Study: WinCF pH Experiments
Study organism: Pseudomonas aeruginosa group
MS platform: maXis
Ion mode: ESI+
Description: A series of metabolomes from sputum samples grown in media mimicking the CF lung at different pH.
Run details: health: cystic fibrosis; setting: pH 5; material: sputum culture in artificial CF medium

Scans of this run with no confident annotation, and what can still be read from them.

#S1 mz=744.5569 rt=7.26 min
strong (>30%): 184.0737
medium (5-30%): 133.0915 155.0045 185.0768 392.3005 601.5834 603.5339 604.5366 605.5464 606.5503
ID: Ion formula C41H79NO8P+; adduct and structure open. Class: Glycerophospholipids. This scan alone may not settle the call.
Fragment ions: m/z 184.0737 C5H15NO4P+; m/z 603.5339 C39H71O4+ (C2H8NO4P lost); m/z 605.5464 C39H73O4+ (C2H6NO4P lost)

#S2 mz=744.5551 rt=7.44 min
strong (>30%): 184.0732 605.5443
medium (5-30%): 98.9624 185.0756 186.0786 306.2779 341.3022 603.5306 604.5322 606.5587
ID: Best ion formula, uncertain: C41H79NO8P+. Class: Glycerophospholipids.
Fragment ions: m/z 184.0732 C5H15NO4P+; m/z 306.2779 C20H36NO+; m/z 603.5306 C39H71O4+ (C2H8NO4P lost); m/z 604.5322 C38H70NO4+ (C3H9O4P lost)

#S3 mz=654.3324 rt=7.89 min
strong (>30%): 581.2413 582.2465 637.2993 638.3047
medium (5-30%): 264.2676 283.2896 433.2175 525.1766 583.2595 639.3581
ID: Best ion formula, uncertain: C33H54NO8P2+. This spectrum alone may not be enough to confirm it.

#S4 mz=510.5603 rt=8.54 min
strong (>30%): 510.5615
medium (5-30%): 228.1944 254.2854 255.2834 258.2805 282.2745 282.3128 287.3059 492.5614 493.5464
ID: Best ion formula, uncertain: C34H72NO+.

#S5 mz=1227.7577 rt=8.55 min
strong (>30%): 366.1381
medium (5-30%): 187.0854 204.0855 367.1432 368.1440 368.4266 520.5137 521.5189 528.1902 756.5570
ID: Best ion formula, uncertain: C60H111N2O23+.
Structure candidates for C60H110N2O23 [M+H]+, most likely first: 0.13 Gb4Cer d18:1/16:0, CCCCCCCCCCCCCC=CC(O)C(COC1OC(CO)C(OC2OC(CO)C(OC3OC(CO)C(O)C(OC4OC(CO)C(O)C(O)C4NC(C)=O)C3O)C(O)C2O)C(O)C1O)NC(=O)CCCCCCCCCCCCCCC; 0.10 GA1 d18:1/16:0, CCCCCCCCCCCCCC=CC(O)C(COC1OC(CO)C(OC2OC(CO)C(OC3OC(CO)C(O)C(OC4OC(CO)C(O)C(O)C4O)C3NC(C)=O)C(O)C2O)C(O)C1O)NC(=O)CCCCCCCCCCCCCCC; 0.08 GA1 d18:0/28:5, CCCCCCC=CCCCCCCCC(=O)NC(COC1OC(CO)C(OC2OC(CO)C(OC3OC(CO)C(O)C(OC4OC(CO)C(O)C(O)C4O)C3NC(C)=O)C(O)C2O)C(O)C1O)C(O)CCCCCCCCCCCCCCC; 0.08 GA1 d20:0/14:1, CCCCC=CCCCCCCCC(=O)NC(COC1OC(CO)C(OC2OC(CO)C(OC3OC(CO)C(O)C(OC4OC(CO)C(O)C(O)C4O)C3NC(C)=O)C(O)C2O)C(O)C1O)C(O)CCCCCCCCCCCCCCCCC; 0.07 GA1 d18:0/32:6, CCCCCCCCCC=CCCCCC(=O)NC(COC1OC(CO)C(OC2OC(CO)C(OC3OC(CO)C(O)C(OC4OC(CO)C(O)C(O)C4O)C3NC(C)=O)C(O)C2O)C(O)C1O)C(O)CCCCCCCCCCCCCCC; 0.54 not listed
Fragment ions: m/z 187.0854 C11H11N2O+; m/z 204.0855 C8H14NO5+; m/z 366.1381 C14H24NO10+; m/z 368.4266 C25H54N+

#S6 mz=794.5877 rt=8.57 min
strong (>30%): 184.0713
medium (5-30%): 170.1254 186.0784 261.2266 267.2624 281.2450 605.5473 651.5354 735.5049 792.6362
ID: No confident formula. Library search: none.

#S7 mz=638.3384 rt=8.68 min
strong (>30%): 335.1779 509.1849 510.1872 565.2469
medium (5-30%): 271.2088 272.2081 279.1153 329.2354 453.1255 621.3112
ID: Best ion formula, uncertain: C33H54NO7P2+. This ion alone may not settle the call.
Fragment ions: m/z 329.2354 C15H39O3P2+; m/z 509.1849 C25H35O7P2+ (C8H19N lost); m/z 565.2469 C29H43O7P2+ (C4H11N lost); m/z 621.3112 C33H51O7P2+ (NH3 lost)

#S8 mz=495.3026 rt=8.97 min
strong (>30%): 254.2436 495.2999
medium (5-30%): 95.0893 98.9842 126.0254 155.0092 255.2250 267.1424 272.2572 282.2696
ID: Best ion formula, uncertain: C29H45NaO3P+. This ion alone may not settle the call. Some main peaks are unassigned, so the spectrum may be mixed.

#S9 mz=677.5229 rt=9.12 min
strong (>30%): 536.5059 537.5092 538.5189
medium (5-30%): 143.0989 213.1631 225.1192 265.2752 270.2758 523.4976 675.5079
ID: Precursor loses C2H8NO4P to 536.5059. Ranked ion formulas (unconfirmed): C36H74N2O7P+ 0.08. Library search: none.

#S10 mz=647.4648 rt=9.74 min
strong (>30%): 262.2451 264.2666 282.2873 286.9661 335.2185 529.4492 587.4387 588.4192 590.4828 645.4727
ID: Best ion formula, uncertain: C35H68O8P+. This ion alone may not settle the call. Some main peaks are unassigned, so the spectrum may be mixed.

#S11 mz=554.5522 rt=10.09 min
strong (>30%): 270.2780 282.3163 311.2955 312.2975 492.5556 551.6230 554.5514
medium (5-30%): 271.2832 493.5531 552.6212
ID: Best ion formula, uncertain: C35H72NO3+. Some main peaks are unassigned, so the spectrum may be mixed.

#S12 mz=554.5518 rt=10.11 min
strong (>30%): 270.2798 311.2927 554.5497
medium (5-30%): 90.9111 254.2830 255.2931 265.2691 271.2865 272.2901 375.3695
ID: Best ion formula, uncertain: C35H72NO3+.
